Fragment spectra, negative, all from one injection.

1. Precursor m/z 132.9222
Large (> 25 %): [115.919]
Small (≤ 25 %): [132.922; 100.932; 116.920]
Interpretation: Likely inorganic or metal-containing ion. A better scan would help confirm this. Eluted at 0.4 min. Collision energy 21.5.

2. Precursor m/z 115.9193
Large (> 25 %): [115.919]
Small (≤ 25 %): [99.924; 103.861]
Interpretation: Likely inorganic or metal-containing ion. A better scan would help confirm this. Eluted at 0.4 min. Collision energy 21.5.

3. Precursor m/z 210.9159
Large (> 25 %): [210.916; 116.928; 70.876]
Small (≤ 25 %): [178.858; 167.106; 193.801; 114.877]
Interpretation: Likely inorganic or metal-containing ion. Eluted at 0.4 min. Collision energy 21.5.

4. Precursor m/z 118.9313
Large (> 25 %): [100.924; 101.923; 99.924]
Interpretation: Likely inorganic or metal-containing ion. The spectrum may be mixed. Eluted at 0.4 min. Collision energy 21.5.

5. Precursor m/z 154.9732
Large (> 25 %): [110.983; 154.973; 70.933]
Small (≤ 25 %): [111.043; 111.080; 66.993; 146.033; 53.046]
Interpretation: Likely inorganic or metal-containing ion. Eluted at 0.4 min. Collision energy 21.5.

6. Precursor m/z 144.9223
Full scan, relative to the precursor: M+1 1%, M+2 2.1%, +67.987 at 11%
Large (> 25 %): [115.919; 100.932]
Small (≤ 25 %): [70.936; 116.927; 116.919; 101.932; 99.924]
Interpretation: Likely inorganic or metal-containing ion. Eluted at 0.4 min. Collision energy 21.5.

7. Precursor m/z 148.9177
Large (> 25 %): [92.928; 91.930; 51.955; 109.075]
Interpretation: Likely inorganic or metal-containing ion. The spectrum may be mixed. Eluted at 0.4 min. Collision energy 21.5.

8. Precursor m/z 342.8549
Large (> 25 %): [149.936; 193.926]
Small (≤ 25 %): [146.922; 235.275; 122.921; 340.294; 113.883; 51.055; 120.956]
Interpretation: Likely inorganic or metal-containing ion. A better scan would help confirm this. Eluted at 0.4 min. Collision energy 21.5.

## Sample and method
Organism: Solanum lycopersicum
MS platform: Thermo Q Exactive Plus Orbitrap
Strain: Moneymaker
Treatment: hypoxia (48 h waterlogging)
Material: roots
Method: C30 reversed phase, negative mode
Extract: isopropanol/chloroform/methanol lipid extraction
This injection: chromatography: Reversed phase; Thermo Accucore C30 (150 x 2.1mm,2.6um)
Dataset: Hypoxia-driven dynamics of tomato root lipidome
